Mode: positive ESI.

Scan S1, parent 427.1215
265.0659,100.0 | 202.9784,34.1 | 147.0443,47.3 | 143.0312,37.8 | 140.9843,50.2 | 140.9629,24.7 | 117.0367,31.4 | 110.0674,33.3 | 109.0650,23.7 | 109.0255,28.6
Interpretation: C17H24NaO11+; most likely C17H24O11 as [M+Na]+. No structure assigned. This scan alone may not settle the call. (p = 0.74). Observed at 2.2 min.
Peak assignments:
109.0255 C4H6NaO2+
109.0650 C7H9O+
143.0312 C4H8NaO4+
147.0443 C9H7O2+
202.9784 C4H4NaO8+
265.0659 C11H14NaO6+

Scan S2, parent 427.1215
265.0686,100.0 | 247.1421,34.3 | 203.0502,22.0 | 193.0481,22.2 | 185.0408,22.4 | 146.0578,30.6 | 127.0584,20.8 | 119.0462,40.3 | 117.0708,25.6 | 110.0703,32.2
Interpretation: C17H24NaO11+; most likely C17H24O11 as [M+Na]+. No structure assigned. This scan alone may not settle the call. (p = 0.76). Observed at 2.2 min.
Peak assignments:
119.0462 C6H8NaO+
185.0408 C6H10NaO5+
193.0481 C10H9O4+

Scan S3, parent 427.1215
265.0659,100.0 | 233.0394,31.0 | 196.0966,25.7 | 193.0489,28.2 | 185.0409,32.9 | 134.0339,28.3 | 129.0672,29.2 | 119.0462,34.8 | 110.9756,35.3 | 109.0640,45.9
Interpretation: C17H24NaO11+; most likely C17H24O11 as [M+Na]+. No structure assigned. This scan alone may not settle the call. (p = 0.76). Observed at 2.2 min.
Peak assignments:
109.0640 C7H9O+
119.0462 C6H8NaO+
185.0409 C6H10NaO5+
193.0489 C10H9O4+
265.0659 C11H14NaO6+

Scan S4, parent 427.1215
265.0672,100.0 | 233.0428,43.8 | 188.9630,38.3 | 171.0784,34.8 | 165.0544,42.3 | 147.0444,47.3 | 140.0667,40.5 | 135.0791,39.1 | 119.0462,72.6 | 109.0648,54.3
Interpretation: C17H24NaO11+; most likely C17H24O11 as [M+Na]+. No structure assigned. (p = 0.82). Observed at 2.3 min.
Peak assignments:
109.0648 C7H9O+
119.0462 C6H8NaO+
135.0791 C9H11O+
147.0444 C9H7O2+
165.0544 C9H9O3+
171.0784 C10H12NaO+
188.9630 C3H2NaO8+
233.0428 C12H9O5+
265.0672 C11H14NaO6+

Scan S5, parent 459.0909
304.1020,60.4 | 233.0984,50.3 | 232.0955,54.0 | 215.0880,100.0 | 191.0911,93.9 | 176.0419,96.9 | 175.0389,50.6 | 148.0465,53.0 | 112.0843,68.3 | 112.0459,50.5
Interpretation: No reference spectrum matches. No confident formula. Observed at 2.3 min.

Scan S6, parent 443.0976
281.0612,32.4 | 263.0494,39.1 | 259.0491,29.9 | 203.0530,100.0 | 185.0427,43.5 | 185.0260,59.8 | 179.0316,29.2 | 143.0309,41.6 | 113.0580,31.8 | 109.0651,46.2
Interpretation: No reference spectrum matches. No confident formula. By mass alone: 109.0651 C7H9O+. Observed at 2.3 min.

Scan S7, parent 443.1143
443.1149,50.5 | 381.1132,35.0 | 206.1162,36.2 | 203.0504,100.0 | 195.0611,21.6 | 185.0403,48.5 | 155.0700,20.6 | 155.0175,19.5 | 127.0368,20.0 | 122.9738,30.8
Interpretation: Best ion formula, uncertain: C17H24NaO12+. Another ion of the same compound would help confirm this. Observed at 2.3 min.

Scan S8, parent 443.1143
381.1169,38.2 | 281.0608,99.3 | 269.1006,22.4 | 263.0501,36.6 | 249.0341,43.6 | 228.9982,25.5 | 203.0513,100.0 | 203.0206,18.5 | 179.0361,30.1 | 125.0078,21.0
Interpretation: C17H24NaO12+; most likely C17H24O12 as [M+Na]+. No structure assigned. Another ion of the same compound would help confirm this. (p = 0.82). Observed at 2.3 min.
Peak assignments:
125.0078 C2H5O6+
203.0513 C6H12NaO6+
228.9982 C8H5O8+
263.0501 C11H12NaO6+
269.1006 C13H17O6+
281.0608 C11H14NaO7+

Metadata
Organism: Oldenlandia diffusa
Acquired on: 6545 Q-TOF LC/MS
Preparation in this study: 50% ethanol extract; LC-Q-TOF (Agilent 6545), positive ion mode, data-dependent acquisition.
Sample metadata: extract: 50% ethanol; material: herbal medicine (traditional Chinese medicine) extract
Title: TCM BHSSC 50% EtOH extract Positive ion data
